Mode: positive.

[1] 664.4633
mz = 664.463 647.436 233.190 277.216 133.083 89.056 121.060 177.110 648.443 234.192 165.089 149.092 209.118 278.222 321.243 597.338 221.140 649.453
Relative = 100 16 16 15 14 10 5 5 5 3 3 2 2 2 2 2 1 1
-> [M+NH4]+ of C34H62O11; best candidate, uncertain: Oxtoxynol-10, CC(C)(C)CC(C)(C)c1ccc(OCCOCCOCCOCCOCCOCCOCCOCCOCCOCCO)cc1. Class: Benzene and substituted derivatives. Confidence 0.59. Observed at 745 s.
Structure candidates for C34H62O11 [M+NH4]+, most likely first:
0.59 Oxtoxynol-10, CC(C)(C)CC(C)(C)c1ccc(OCCOCCOCCOCCOCCOCCOCCOCCOCCOCCO)cc1
0.10 CCCCCCCCc1ccc(OCCOCCOCCOCCOCCOCCOCCOCCOCCOCCO)cc1
0.04 CCCCCC(C)(C)c1ccc(OCCOCCOCCOCCOCCOCCOCCOCCOCCOCCO)cc1
0.27 something else
Fragment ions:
177.110 C8H17O4+
209.118 C12H17O3+
277.216 C18H29O2+
321.243 C20H33O3+
647.436 C34H63O11+ (NH3 lost)
664.463 C34H66NO11+ (precursor)

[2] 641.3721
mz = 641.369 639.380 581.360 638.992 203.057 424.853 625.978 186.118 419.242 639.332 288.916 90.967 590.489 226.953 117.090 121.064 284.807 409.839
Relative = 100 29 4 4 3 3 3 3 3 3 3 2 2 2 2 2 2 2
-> Composition C32H58KO10+; not identified further. Another ion of the same compound would help confirm this. Observed at 747 s.

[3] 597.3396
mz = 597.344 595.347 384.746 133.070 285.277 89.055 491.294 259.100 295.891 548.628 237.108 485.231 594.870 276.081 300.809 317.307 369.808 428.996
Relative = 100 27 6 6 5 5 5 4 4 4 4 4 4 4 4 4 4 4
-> Tentative composition C30H54KO9+. Another ion of the same compound would help confirm this. Observed at 748 s.

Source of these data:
Organism: Citrus sinensis
Acquired on: maXis 4G
Study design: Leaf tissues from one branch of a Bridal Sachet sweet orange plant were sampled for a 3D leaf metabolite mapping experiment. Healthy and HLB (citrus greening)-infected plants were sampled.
Material: leaf
Extract: ethanol (100%)
Data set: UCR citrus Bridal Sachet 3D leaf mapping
